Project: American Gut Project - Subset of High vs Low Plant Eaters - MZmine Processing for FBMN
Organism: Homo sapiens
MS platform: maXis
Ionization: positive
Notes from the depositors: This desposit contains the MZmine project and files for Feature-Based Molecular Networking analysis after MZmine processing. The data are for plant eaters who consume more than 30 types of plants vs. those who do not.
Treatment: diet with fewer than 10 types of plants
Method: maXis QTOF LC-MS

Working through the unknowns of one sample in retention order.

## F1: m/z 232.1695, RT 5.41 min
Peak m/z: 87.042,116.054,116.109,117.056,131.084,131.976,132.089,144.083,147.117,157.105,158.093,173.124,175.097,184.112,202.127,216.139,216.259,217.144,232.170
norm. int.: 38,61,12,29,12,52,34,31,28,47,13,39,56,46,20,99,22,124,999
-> Best ion formula, uncertain: C15H22NO+.

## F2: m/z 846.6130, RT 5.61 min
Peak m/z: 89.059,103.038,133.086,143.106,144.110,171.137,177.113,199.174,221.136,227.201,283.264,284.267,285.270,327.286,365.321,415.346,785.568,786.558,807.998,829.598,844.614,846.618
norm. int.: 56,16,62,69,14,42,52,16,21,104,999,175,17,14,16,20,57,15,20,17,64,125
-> [M+NH4]+ of C42H84O15; probably CCCCCCCCCCCCCCCC(=O)OCCOCCOCCOCCOCCOCCOCCOCCOCCOCCOCCOCCOCCO or a near isomer. Confidence 0.71.
Peak formulas, by exact mass: m/z 89.059 C4H9O2+ | m/z 133.086 C6H13O3+ | m/z 143.106 C8H15O2+ | m/z 171.137 C10H19O2+ | m/z 283.264 C18H35O2+
Possible structures for C42H84O15 [M+NH4]+ (probability): CCCCCCCCCCCCCCCC(=O)OCCOCCOCCOCCOCCOCCOCCOCCOCCOCCOCCOCCOCCO 71% | something else 29%

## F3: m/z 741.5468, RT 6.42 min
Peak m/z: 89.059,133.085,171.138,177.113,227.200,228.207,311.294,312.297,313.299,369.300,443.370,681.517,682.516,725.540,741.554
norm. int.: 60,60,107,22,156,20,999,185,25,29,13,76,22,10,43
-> Low-mass fragments fit 171.138 C10H19O2+, 89.059 C4H9O2+.

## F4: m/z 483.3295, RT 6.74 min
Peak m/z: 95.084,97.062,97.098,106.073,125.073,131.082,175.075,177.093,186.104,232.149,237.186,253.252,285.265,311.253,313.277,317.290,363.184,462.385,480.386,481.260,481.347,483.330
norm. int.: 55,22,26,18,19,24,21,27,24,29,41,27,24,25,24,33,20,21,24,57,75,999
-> Not annotated.

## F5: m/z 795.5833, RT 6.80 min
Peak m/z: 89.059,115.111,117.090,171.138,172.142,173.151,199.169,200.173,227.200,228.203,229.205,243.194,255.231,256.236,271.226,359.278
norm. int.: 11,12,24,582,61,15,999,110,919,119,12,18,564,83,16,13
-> Tentatively CCCCCCCCCCCC(=O)OCCOCCOCCOCCOCCOCCOCCOCCOCCOCCOC(=O)CCCCCCCCC or a related isomer (C42H82O13, [M+H]+). Confidence 0.68.
Peak formulas, by exact mass: m/z 171.138 C10H19O2+ | m/z 199.169 C12H23O2+ | m/z 227.200 C14H27O2+ | m/z 255.231 C16H31O2+
Possible structures for C42H82O13 [M+H]+ (probability): CCCCCCCCCCCC(=O)OCCOCCOCCOCCOCCOCCOCCOCCOCCOCCOC(=O)CCCCCCCCC 68% | something else 32%

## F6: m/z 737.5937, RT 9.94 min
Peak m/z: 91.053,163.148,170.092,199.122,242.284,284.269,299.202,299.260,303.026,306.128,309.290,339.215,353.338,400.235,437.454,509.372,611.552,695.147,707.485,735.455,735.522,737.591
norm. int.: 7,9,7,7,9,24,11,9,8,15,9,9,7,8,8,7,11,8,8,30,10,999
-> Low-mass fragments fit 163.148 C12H19+, 91.053 C7H7+. Commonly read as 91.053 (benzyl or tropylium), though other structures fit.

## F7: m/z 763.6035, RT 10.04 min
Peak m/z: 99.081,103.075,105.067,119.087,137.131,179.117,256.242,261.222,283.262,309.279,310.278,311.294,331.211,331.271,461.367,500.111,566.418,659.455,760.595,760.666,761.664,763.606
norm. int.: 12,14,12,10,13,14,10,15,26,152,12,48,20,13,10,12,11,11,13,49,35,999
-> Low-mass fragments fit 137.131 C10H17+, 103.075 C5H11O2+, 99.081 C6H11O+.

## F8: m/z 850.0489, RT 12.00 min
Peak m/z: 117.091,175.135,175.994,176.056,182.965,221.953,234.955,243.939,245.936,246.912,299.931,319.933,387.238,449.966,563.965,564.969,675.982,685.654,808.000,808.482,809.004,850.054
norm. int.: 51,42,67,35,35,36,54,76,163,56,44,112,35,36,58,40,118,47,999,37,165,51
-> Neutral losses: C3H6 to 808.000. Low-mass fragments fit 117.091 C6H13O2+.

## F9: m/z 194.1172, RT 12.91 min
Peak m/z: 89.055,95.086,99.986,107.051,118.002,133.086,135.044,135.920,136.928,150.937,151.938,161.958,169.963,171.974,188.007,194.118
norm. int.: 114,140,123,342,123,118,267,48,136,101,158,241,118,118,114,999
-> Best ion formula, uncertain: C11H16NO2+.
